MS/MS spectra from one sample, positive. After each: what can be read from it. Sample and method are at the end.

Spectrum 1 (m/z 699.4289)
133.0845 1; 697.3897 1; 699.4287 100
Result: The ion is C35H64NaO12+. Another ion of the same compound would help confirm this. Retention 385 s.

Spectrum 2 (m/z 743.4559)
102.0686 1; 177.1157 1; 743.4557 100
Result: Ion C37H68NaO13+, likely [M+Na]+ of C37H68O13; structure open. Another ion of the same compound would help confirm this. (p = 0.87). Retention 385 s.

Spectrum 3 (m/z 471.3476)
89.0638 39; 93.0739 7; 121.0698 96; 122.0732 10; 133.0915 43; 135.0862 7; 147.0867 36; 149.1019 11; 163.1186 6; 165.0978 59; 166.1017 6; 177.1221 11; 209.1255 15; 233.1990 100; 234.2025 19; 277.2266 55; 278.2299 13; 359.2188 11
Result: The ion is C30H47O4+. This scan alone may not settle the call. Some main peaks are unassigned, so the spectrum may be mixed. Retention 396 s.

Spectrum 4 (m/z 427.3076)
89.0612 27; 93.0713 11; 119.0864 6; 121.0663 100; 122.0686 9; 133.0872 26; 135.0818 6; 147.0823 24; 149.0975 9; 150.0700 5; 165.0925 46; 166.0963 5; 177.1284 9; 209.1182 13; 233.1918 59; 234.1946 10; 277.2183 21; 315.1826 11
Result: Likely CC(C)(C)CC(C)(C)c1ccc(OCCOCCOCCOCCOCCO)cc1 (C24H42O6, [M+H]+). Class: Benzene and substituted derivatives. (p = 0.72). Retention 399 s.
Peaks:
m/z 315.1826 C16H27O6+ (piece *c1ccc(OCCOCCOCCOCCOCCO)cc1)
m/z 277.2183 C18H29O2+ (piece *CCOCCOc1ccc(C(C)(C)CC(C)(C)C)cc1)
m/z 233.1918 C16H25O+ (piece *CCOc1ccc(C(C)(C)CC(C)(C)C)cc1)
m/z 209.1182 C12H17O3+
m/z 177.1284 C12H17O+
m/z 165.0925 C10H13O2+
m/z 149.0975 C10H13O+
m/z 147.0823 C10H11O+
m/z 135.0818 C9H11O+
m/z 121.0663 C8H9O+
m/z 119.0864 C9H11+
m/z 93.0713 C7H9+
Candidates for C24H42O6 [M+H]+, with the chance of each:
CC(C)(C)CC(C)(C)c1ccc(OCCOCCOCCOCCOCCO)cc1 0.72
CCCCCC(C)(C)c1ccc(OCCOCCOCCOCCOCCO)cc1 0.03
other 0.25

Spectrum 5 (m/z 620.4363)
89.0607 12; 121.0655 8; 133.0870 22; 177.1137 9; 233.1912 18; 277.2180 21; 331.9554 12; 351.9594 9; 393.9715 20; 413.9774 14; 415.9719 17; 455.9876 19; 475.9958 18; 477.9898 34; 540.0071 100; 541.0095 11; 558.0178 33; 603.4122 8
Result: The ion is C32H62NO10+. This scan alone may not settle the call. Some main peaks are unassigned, so the spectrum may be mixed. Retention 406 s.

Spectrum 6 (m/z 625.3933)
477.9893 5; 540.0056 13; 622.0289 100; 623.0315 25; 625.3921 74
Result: The ion is C32H58NaO10+. Another ion of the same compound would help confirm this. Some main peaks are unassigned, so the spectrum may be mixed. Retention 410 s.

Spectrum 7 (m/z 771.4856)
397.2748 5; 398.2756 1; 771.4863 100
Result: Ion formula probably C39H72NaO13+. Another ion of the same compound would help confirm this. (p = 0.58). Retention 417 s.

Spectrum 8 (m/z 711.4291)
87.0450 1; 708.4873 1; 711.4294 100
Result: Ion formula probably C36H64NaO12+. Another ion of the same compound would help confirm this. (p = 0.70). Retention 424 s.
Peaks:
m/z 711.4294 C36H64NaO12+ precursor
m/z 87.0450 C4H7O2+

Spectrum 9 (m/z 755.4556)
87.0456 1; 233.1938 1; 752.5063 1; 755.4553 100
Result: Ion C38H68NaO13+, likely [M+Na]+ of C38H68O13; structure open. Another ion of the same compound would help confirm this. (p = 0.88). Retention 424 s.
Peaks:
m/z 755.4553 C38H68NaO13+ precursor
m/z 233.1938 C16H25O+
m/z 87.0456 C4H7O2+

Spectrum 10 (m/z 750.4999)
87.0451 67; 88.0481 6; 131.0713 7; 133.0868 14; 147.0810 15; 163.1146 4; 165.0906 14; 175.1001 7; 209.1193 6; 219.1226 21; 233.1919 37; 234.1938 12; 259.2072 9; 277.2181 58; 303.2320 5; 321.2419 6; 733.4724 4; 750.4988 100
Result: [M+NH4]+ of C38H68O13; a weak lead is CCCCCCCCc1ccc(OCCOCCOCCOCCOCCOCCOCCOCCOCCOCCOCCOC(C)=O)cc1 or something close to it. (p = 0.51). Retention 425 s.
Peaks:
m/z 750.4988 C38H72NO13+ precursor
m/z 303.2320 C20H31O2+
m/z 277.2181 C18H29O2+
m/z 259.2072 C18H27O+
m/z 233.1919 C16H25O+
m/z 219.1226 C10H19O5+
m/z 209.1193 C12H17O3+
m/z 147.0810 C10H11O+
m/z 131.0713 C6H11O3+
m/z 87.0451 C4H7O2+
Candidates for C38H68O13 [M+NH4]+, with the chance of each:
CCCCCCCCc1ccc(OCCOCCOCCOCCOCCOCCOCCOCCOCCOCCOCCOC(C)=O)cc1 0.30
CC(=O)OCCOCCOCCOCCOCCOCCOCCOCCOCCOCCOCCOc1ccc(C(C)(C)CC(C)(C)C)cc1 (in silico) 0.11
other 0.59

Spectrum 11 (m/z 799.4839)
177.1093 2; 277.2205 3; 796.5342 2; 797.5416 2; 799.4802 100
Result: The ion is C40H72NaO14+. Another ion of the same compound would help confirm this. Retention 425 s.

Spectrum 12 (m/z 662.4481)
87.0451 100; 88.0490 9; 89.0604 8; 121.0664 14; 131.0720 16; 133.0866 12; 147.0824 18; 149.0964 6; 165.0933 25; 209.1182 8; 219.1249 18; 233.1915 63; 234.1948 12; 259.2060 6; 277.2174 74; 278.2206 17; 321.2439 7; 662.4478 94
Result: [M+NH4]+ of C34H60O11; a weak lead is CCCCCCCCc1ccc(OCCOCCOCCOCCOCCOCCOCCOCCOCCOC(C)=O)cc1 or something close to it. (p = 0.52). Retention 426 s.
Peaks:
m/z 662.4478 C34H64NO11+ precursor
m/z 321.2439 C20H33O3+
m/z 277.2174 C18H29O2+
m/z 259.2060 C18H27O+
m/z 233.1915 C16H25O+
m/z 219.1249 C10H19O5+
m/z 209.1182 C12H17O3+
m/z 165.0933 C10H13O2+
m/z 149.0964 C10H13O+
m/z 147.0824 C10H11O+
m/z 131.0720 C6H11O3+
m/z 121.0664 C8H9O+
m/z 89.0604 C4H9O2+
m/z 87.0451 C4H7O2+
Candidates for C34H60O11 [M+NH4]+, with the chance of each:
CCCCCCCCc1ccc(OCCOCCOCCOCCOCCOCCOCCOCCOCCOC(C)=O)cc1 0.22
CC(=O)OCCOCCOCCOCCOCCOCCOCCOCCOCCOc1ccc(C(C)(C)CC(C)(C)C)cc1 (in silico) 0.06
other 0.72

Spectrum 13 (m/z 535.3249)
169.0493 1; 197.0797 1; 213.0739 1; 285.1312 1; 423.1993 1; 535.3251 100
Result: Ion formula probably C28H48NaO8+. This scan alone may not settle the call. (p = 0.83). Retention 431 s.
Peaks:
m/z 535.3251 C28H48NaO8+ precursor
m/z 423.1993 C20H32NaO8+ loss of C8H16
m/z 213.0739 C8H14NaO5+
m/z 197.0797 C8H14NaO4+
m/z 169.0493 C6H10NaO4+

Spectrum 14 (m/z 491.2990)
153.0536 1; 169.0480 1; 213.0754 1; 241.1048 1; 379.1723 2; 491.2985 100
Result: Ion C26H44NaO7+, likely [M+Na]+ of C26H44O7; structure open. (p = 0.96). Retention 432 s.
Peaks:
m/z 491.2985 C26H44NaO7+ precursor
m/z 213.0754 C8H14NaO5+
m/z 169.0480 C6H10NaO4+
m/z 153.0536 C6H10NaO3+

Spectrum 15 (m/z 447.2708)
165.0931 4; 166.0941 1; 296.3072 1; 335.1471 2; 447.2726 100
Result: Ion C24H40NaO6+, likely [M+Na]+ of C24H40O6; structure open. (p = 0.75). Retention 435 s.
Peaks:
m/z 447.2726 C24H40NaO6+ precursor
m/z 335.1471 C16H24NaO6+ loss of C8H16
m/z 165.0931 C10H13O2+
Candidates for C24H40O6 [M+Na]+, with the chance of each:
CC(=O)OCCOCCOCCOCCOc1ccc(C(C)(C)CC(C)(C)C)cc1 (in silico) 0.16
other 0.84

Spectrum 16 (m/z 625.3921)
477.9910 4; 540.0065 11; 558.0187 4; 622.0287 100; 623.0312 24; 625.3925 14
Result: The ion is C32H58NaO10+. Another ion of the same compound would help confirm this. Some main peaks are unassigned, so the spectrum may be mixed. Retention 437 s.

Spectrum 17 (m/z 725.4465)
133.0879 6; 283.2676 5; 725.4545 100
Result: Ion formula probably C43H67O5P2+. This scan alone may not settle the call. Retention 443 s.

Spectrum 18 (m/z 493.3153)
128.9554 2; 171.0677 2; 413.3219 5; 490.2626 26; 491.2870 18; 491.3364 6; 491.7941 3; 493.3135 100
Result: The ion is C26H46NaO7+. Another ion of the same compound would help confirm this. Retention 446 s.

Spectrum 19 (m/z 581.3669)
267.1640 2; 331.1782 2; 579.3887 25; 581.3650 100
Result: The ion is C30H54NaO9+. Another ion of the same compound would help confirm this. Retention 450 s.

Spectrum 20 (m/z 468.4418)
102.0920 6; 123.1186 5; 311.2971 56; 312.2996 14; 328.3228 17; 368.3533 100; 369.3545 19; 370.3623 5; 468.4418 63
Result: [M+H]+ of C29H57NO3; a weak lead is CCCCCCCCCCCCCCCCCC(=O)OCCN1C(C)(C)CC(O)CC1(C)C or something close to it. (p = 0.63). Retention 451 s.
Peaks:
m/z 468.4418 C29H58NO3+ precursor
m/z 368.3533 C23H46NO2+ loss of C6H12O
m/z 328.3228 C20H42NO2+ loss of C9H16O
m/z 311.2971 C20H39O2+ loss of C9H19NO
m/z 123.1186 C9H15+
m/z 102.0920 C5H12NO+
Candidates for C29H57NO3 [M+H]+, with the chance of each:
CCCCCCCCCCCCCCCCCC(=O)OCCN1C(C)(C)CC(O)CC1(C)C 0.63
other 0.37

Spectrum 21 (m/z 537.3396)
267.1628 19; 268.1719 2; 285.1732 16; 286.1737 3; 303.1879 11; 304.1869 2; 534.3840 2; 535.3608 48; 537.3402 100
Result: Ion formula probably C28H50NaO8+. Another ion of the same compound would help confirm this. Retention 451 s.

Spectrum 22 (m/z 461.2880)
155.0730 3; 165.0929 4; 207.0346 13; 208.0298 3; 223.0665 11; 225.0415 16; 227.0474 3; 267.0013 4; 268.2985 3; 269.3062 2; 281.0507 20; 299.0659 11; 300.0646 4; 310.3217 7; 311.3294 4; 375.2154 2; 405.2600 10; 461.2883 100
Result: Likely siloxane background ion. (p = 0.95). Retention 455 s.

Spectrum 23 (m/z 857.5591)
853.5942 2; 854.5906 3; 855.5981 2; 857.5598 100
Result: Ion formula probably C44H82NaO14+. Another ion of the same compound would help confirm this. Retention 459 s.

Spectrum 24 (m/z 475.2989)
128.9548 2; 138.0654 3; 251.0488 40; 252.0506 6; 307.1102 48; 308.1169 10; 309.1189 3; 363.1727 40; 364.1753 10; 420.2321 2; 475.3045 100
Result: Ion C28H44O4P+, likely [M+H]+ of C28H43O4P; structure open. (p = 0.89). Retention 469 s.
Peaks:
m/z 475.3045 C28H44O4P+ precursor
m/z 363.1727 C20H28O4P+ loss of C8H16
m/z 307.1102 C16H20O4P+ loss of C12H24
m/z 251.0488 C12H12O4P+
Candidates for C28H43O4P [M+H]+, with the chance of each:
bis(2,4-ditert-butylphenyl) hydrogen phosphate, CC(C)(C)c1ccc(OP(=O)(O)Oc2ccc(C(C)(C)C)cc2C(C)(C)C)c(C(C)(C)C)c1 0.30
bis(2,6-ditert-butylphenyl) hydrogen phosphate, CC(C)(C)c1cccc(C(C)(C)C)c1OP(=O)(O)Oc1c(C(C)(C)C)cccc1C(C)(C)C 0.07
CC(C)(C)CC(C)(C)c1ccc(OP(=O)(O)Oc2ccc(C(C)(C)CC(C)(C)C)cc2)cc1 0.04
bis(3,5-ditert-butylphenyl) hydrogen phosphate, CC(C)(C)c1cc(OP(=O)(O)Oc2cc(C(C)(C)C)cc(C(C)(C)C)c2)cc(C(C)(C)C)c1 0.03
other 0.56

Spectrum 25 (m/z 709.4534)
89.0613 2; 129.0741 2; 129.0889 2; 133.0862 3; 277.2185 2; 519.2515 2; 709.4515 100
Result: Ion C37H66NaO11+, likely [M+Na]+ of C37H66O11; structure open. Another ion of the same compound would help confirm this. (p = 0.76). Retention 471 s.

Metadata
Sample origin: Homo sapiens
MS platform: maXis
Preparation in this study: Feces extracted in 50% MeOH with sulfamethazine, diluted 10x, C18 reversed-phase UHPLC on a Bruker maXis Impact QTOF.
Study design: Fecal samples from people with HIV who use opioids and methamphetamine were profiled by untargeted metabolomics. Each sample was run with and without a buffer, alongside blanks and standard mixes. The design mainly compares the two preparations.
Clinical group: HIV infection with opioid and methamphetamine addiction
Method: C18 RP-UHPLC, Bruker maXis Impact
Treatment: no buffer
Extract: 50% methanol
Material: feces
Project: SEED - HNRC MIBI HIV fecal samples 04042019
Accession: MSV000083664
